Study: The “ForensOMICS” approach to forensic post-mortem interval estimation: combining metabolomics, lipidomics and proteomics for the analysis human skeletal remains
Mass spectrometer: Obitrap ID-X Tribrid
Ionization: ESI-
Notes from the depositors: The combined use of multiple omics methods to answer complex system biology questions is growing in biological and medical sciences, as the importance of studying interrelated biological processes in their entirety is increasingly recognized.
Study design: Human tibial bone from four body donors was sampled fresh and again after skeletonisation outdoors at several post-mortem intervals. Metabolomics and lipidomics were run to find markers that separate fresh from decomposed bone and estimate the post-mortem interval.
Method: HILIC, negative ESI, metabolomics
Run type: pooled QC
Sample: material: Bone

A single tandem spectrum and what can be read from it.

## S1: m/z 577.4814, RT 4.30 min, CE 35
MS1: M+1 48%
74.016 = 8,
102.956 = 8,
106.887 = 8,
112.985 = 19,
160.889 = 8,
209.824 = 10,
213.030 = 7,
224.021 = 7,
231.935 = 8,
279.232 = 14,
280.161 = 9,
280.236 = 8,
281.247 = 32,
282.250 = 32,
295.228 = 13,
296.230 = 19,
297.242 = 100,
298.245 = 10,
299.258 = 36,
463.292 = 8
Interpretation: C36H65O5-; most likely C36H66O5 as [M-H]-. No structure assigned. Likely class: Fatty Acyls. A better scan would help confirm this.
Peak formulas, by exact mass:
  279.232 = C18H31O2-
  281.247 = C18H33O2-
  295.228 = C18H31O3-
  297.242 = C18H33O3-
  299.258 = C18H35O3-
